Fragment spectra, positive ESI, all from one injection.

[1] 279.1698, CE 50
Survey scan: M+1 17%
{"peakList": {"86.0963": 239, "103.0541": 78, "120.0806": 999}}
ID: Tentatively H-Phe-Leu-OH, CC(C)CC(NC(=O)C(N)Cc1ccccc1)C(=O)O or a related isomer (C15H22N2O3, [M+H]+). It comes off at 1.4 min.
Fragment ions: 120.0806 C8H10N+; 103.0541 C8H7+; 86.0963 C5H12N+

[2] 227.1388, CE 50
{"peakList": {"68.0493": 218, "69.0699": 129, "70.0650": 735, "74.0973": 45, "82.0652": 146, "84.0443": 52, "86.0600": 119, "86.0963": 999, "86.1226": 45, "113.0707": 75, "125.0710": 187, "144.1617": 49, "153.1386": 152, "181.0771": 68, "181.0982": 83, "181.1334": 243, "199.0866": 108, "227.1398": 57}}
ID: C11H19N2O3+; most likely C11H18N2O3 as [M+H]+. No structure assigned. Likely class: Carboxylic acids and derivatives. The spectrum may be mixed. It comes off at 1.4 min.
Chance of each structure for C11H18N2O3 [M+H]+: CCC(C)C1NC(=O)C2C(O)CCN2C1=O: 8%; CCC(C)C1NC(=O)C2CCC(O)N2C1=O: 5%; cyclo(2-Hydroxy-Pro-Leu), CC(C)CC1NC(=O)C2(O)CCCN2C1=O: 4%; Staphyloamide A, CCC(C)C1NC(=O)C2(O)CCCN2C1=O: 4%; CC(C)CC1NC(=O)C2C(O)CCN2C1=O: 3%; not listed: 76%
Fragment ions: 227.1398 precursor; 181.1334 C10H17N2O+ (CH2O2 lost); 153.1386 C9H17N2+ (C2H2O3 lost); 125.0710 C6H9N2O+; 113.0707 C5H9N2O+; 86.0963 C5H12N+; 86.0600 C4H8NO+; 84.0443 C4H6NO+; 82.0652 C5H8N+; 74.0973 C4H12N+; 70.0650 C4H8N+; 69.0699 C5H9+; 68.0493 C4H6N+

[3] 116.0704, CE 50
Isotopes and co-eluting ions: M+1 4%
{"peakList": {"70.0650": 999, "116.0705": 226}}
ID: Best structure, with high confidence: Proline, O=C(O)C1CCCN1 (C5H9NO2, [M+H]+). A better scan would help confirm this. It comes off at 1.5 min.
Chance of each structure for C5H9NO2 [M+H]+: Proline, O=C(O)C1CCCN1: 90%; not listed: 10%
Fragment ions: 116.0705 precursor; 70.0650 C4H8N+ pyrrolinium (proline/pyrrolidine immonium)

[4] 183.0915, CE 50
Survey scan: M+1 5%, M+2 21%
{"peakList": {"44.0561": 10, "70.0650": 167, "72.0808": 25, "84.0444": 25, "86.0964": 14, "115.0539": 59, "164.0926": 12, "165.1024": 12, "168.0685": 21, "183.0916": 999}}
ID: Composition C12H11N2+; not identified further. It comes off at 1.5 min.

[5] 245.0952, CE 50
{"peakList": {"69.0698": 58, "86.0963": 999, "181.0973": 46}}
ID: C10H17N2O3S+; most likely C10H16N2O3S as [M+H]+. No structure assigned. The spectrum may be mixed. It comes off at 1.4 min.
Chance of each structure for C10H16N2O3S [M+H]+: Cyclo(L-Pro-OMet), C[S+]([O-])CCC1NC(=O)C2CCCN2C1=O: 15%; not listed: 85%
Fragment ions: 181.0973 C9H13N2O2+ (CH4OS lost); 86.0963 C5H12N+; 69.0698 C5H9+

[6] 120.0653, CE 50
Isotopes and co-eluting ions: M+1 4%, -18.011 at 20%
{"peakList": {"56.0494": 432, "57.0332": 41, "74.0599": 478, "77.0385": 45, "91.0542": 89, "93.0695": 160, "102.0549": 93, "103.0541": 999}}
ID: Composition C4H10NO3+; not identified further. It comes off at 1.4 min.

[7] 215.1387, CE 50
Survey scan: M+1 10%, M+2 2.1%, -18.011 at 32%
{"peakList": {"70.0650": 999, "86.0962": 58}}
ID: [M+H]+ of C10H18N2O3; probably H-Pro-Val-OH, CC(C)C(NC(=O)C1CCCN1)C(=O)O or a near isomer. It comes off at 1.4 min.
Chance of each structure for C10H18N2O3 [M+H]+: H-Pro-Val-OH, CC(C)C(NC(=O)C1CCCN1)C(=O)O: 78%; not listed: 22%
Fragment ions: 86.0962 C5H12N+; 70.0650 C4H8N+

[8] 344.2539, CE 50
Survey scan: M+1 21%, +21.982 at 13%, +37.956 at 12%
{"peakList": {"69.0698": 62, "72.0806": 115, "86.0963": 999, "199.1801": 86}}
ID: Tentatively Leu-Ile-Val, CCC(C)C(NC(=O)C(N)CC(C)C)C(=O)NC(C(=O)O)C(C)C or a related isomer (C17H33N3O4, [M+H]+). It comes off at 1.4 min.
Chance of each structure for C17H33N3O4 [M+H]+: Ile-Ile-Val, CCC(C)C(N)C(=O)NC(C(=O)NC(C(=O)O)C(C)C)C(C)CC: 18%; Leu-Ile-Val, CCC(C)C(NC(=O)C(N)CC(C)C)C(=O)NC(C(=O)O)C(C)C: 7%; Ile-Leu-Val, CCC(C)C(N)C(=O)NC(CC(C)C)C(=O)NC(C(=O)O)C(C)C: 7%; Leu-Leu-Val, CC(C)CC(N)C(=O)NC(CC(C)C)C(=O)NC(C(=O)O)C(C)C: 5%; not listed: 63%
Fragment ions: 199.1801 C11H23N2O+; 86.0963 C5H12N+; 72.0806 C4H10N+; 69.0698 C5H9+

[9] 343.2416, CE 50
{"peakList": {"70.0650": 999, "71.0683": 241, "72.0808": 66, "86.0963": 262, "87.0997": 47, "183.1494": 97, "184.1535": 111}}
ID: Tentatively diprotin A, CCC(C)C(N)C(=O)N1CCCC1C(=O)NC(C(=O)O)C(C)CC or a related isomer (C17H31N3O4, [M+H]+). The selected precursor is its M+1 isotope peak. It comes off at 1.4 min.

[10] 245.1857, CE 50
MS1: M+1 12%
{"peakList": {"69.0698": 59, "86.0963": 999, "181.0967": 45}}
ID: Tentatively H-Leu-Ile-OH, CCC(C)C(NC(=O)C(N)CC(C)C)C(=O)O or a related isomer (C12H24N2O3, [M+H]+). It comes off at 1.4 min.
Fragment ions: 86.0963 C5H12N+; 69.0698 C5H9+

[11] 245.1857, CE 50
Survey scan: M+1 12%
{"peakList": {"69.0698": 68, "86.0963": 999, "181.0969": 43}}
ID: Tentatively H-Leu-Ile-OH, CCC(C)C(NC(=O)C(N)CC(C)C)C(=O)O or a related isomer (C12H24N2O3, [M+H]+). It comes off at 1.5 min.
Fragment ions: 86.0963 C5H12N+; 69.0698 C5H9+

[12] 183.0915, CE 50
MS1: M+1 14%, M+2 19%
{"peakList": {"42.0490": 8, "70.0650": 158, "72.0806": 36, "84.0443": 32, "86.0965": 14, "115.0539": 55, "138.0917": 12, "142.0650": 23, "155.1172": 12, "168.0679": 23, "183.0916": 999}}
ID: Composition C12H11N2+; not identified further. It comes off at 1.4 min.

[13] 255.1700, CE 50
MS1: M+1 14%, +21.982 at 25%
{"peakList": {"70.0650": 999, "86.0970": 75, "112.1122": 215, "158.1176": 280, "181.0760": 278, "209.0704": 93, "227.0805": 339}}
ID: C13H23N2O3+; most likely C13H22N2O3 as [M+H]+. No structure assigned. It comes off at 1.5 min.
Chance of each structure for C13H22N2O3 [M+H]+: O=C(NC1(C(=O)O)CCCCCC1)C1CCCN1: 6%; CCC1CCN(C(=O)C2CCCN2)C(C(=O)O)C1: 5%; 2-cyclohexyl-2-(pyrrolidine-2-carbonylamino)acetic acid, O=C(NC(C(=O)O)C1CCCCC1)C1CCCN1: 4%; not listed: 85%
Fragment ions: 158.1176 C8H16NO2+ (C5H7NO lost); 112.1122 C7H14N+; 86.0970 C5H12N+; 70.0650 C4H8N+

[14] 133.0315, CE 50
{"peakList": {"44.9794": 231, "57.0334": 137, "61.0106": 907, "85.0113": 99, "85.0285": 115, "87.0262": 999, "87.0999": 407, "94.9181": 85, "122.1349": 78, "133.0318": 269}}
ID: C5H9O2S+; most likely C5H8O2S as [M+H]+. No structure assigned. The spectrum may be mixed. It comes off at 1.5 min.
Chance of each structure for C5H8O2S [M+H]+: 3-methylsulfanyloxolan-2-one, CSC1CCOC1=O: 19%; not listed: 81%
Fragment ions: 133.0318 precursor; 87.0262 C4H7S+ (CH2O2 lost); 85.0285 C4H5O2+ (CH4S lost); 85.0113 C4H5S+ (CH4O2 lost); 61.0106 C2H5S+ (C3H4O2 lost); 57.0334 C3H5O+ (C2H4OS lost); 44.9794 CHS+ (C4H8O2 lost)

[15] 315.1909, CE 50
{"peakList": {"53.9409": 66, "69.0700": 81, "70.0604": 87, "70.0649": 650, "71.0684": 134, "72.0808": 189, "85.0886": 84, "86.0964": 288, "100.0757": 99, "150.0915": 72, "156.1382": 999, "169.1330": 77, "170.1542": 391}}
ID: C15H27N2O5+; most likely C15H26N2O5 as [M+H]+. No structure assigned. Likely class: Carboxylic acids and derivatives. The spectrum may be mixed. It comes off at 1.5 min.
Fragment ions: 170.1542 C10H20NO+; 169.1330 C9H17N2O+; 156.1382 C9H18NO+; 150.0915 C9H12NO+; 100.0757 C5H10NO+; 86.0964 C5H12N+; 72.0808 C4H10N+; 70.0649 C4H8N+; 69.0700 C5H9+

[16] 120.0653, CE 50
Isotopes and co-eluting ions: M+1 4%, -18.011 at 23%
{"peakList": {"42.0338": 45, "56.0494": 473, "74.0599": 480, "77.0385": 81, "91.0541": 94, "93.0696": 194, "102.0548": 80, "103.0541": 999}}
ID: Composition C4H10NO3+; not identified further. It comes off at 1.5 min.

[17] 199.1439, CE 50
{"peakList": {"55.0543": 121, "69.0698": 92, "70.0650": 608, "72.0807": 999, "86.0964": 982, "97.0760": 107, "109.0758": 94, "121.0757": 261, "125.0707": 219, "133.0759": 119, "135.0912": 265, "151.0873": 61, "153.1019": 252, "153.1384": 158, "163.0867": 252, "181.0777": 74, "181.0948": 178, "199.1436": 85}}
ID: C10H19N2O2+; most likely C10H18N2O2 as [M+H]+. No structure assigned. The spectrum may be mixed. It comes off at 1.4 min.
Fragment ions: 199.1436 precursor; 153.1384 C9H17N2+ (CH2O2 lost); 153.1019 C8H13N2O+ (C2H6O lost); 151.0873 C8H11N2O+ (C2H8O lost); 135.0912 C8H11N2+ (C2H8O2 lost); 133.0759 C8H9N2+ (C2H10O2 lost); 125.0707 C6H9N2O+ (C4H10O lost); 121.0757 C7H9N2+ (C3H10O2 lost); 109.0758 C6H9N2+ (C4H10O2 lost); 97.0760 C5H9N2+; 86.0964 C5H12N+; 72.0807 C4H10N+; 70.0650 C4H8N+; 69.0698 C5H9+; 55.0543 C4H7+

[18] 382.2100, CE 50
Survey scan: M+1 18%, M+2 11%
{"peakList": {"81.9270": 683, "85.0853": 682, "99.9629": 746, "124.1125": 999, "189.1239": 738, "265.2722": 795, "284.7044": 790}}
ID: Composition C17H33KN3O4+; not identified further. This ion alone may not settle the call. Some main peaks are unassigned, so the spectrum may be mixed. It comes off at 1.4 min.

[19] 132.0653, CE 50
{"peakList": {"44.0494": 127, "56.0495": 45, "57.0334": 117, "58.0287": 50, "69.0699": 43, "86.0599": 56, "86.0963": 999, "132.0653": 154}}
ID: Composition C5H10NO3+; not identified further. Some main peaks are unassigned, so the spectrum may be mixed. The spectrum may be mixed. It comes off at 1.4 min.

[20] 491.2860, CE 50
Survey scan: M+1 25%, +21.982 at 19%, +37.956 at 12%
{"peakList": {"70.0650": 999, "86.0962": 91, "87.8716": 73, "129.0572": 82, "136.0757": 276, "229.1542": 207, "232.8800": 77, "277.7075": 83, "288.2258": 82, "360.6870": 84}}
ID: Tentatively tyrosyl-l-valyl-l-prolyl-l-leucine, CC(C)CC(NC(=O)C1CCCN1C(=O)C(NC(=O)C(N)Cc1ccc(O)cc1)C(C)C)C(=O)O or a related isomer (C25H38N4O6, [M+H]+). It comes off at 1.5 min.
Chance of each structure for C25H38N4O6 [M+H]+: tyrosyl-l-valyl-l-prolyl-l-leucine, CC(C)CC(NC(=O)C1CCCN1C(=O)C(NC(=O)C(N)Cc1ccc(O)cc1)C(C)C)C(=O)O: 21%; not listed: 79%
Fragment ions: 229.1542 C11H21N2O3+; 136.0757 C8H10NO+; 86.0962 C5H12N+; 70.0650 C4H8N+

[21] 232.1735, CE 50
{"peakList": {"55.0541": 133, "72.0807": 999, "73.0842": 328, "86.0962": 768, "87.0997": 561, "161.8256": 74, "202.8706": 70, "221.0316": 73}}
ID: Tentatively ValylIsoleucine, CCC(C)C(NC(=O)C(N)C(C)C)C(=O)O or a related isomer (C11H22N2O3, [M+H]+). The selected precursor is its M+1 isotope peak. It comes off at 1.4 min.

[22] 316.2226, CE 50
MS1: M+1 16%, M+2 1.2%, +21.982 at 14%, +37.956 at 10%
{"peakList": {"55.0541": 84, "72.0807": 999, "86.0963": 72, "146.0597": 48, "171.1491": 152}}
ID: [M+H]+ of C15H29N3O4; probably CC(C)C(N)C(=O)NC(C(=O)NC(C(=O)O)C(C)C)C(C)C or a near isomer. It comes off at 1.5 min.
Chance of each structure for C15H29N3O4 [M+H]+: CC(C)C(N)C(=O)NC(C(=O)NC(C(=O)O)C(C)C)C(C)C: 77%; not listed: 23%
Fragment ions: 171.1491 C9H19N2O+; 146.0597 C9H8NO+; 86.0963 C5H12N+; 72.0807 C4H10N+; 55.0541 C4H7+

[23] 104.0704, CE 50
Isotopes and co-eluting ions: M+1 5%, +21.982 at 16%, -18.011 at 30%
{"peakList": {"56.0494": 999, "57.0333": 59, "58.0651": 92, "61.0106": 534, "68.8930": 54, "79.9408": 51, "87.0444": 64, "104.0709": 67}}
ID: C4H10NO2+; most likely C4H9NO2 as [M+H]+. No structure assigned. It comes off at 1.4 min.
Chance of each structure for C4H9NO2 [M+H]+: (3-aminooxetan-3-yl)methanol, NC1(CO)COC1: 11%; not listed: 89%
Fragment ions: 104.0709 precursor; 87.0444 C4H7O2+ (NH3 lost); 58.0651 C3H8N+ (CH2O2 lost); 57.0333 C3H5O+ (CH5NO lost); 56.0494 C3H6N+ (CH4O2 lost)

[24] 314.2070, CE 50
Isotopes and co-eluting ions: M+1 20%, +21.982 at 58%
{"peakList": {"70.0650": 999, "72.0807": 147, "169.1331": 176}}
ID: Tentatively Pro-Val-Val, CC(C)C(NC(=O)C(NC(=O)C1CCCN1)C(C)C)C(=O)O or a related isomer (C15H27N3O4, [M+H]+). It comes off at 1.4 min.
Chance of each structure for C15H27N3O4 [M+H]+: Pro-Val-Val, CC(C)C(NC(=O)C(NC(=O)C1CCCN1)C(C)C)C(=O)O: 66%; not listed: 34%
Fragment ions: 169.1331 C9H17N2O+; 72.0807 C4H10N+; 70.0650 C4H8N+

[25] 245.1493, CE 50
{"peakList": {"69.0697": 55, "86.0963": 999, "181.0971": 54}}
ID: C11H21N2O4+; most likely C11H20N2O4 as [M+H]+. No structure assigned. The spectrum may be mixed. It comes off at 1.4 min.
Fragment ions: 181.0971 C9H13N2O2+ (C2H8O2 lost); 86.0963 C5H12N+; 69.0697 C5H9+

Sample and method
Species: Escherichia coli
Mass spectrometer: Thermo Orbitrap Exploris 240
Strain: clinical isolate
Treatment: untreated growth control
Material: culture supernatant
Time: 4 h
Project: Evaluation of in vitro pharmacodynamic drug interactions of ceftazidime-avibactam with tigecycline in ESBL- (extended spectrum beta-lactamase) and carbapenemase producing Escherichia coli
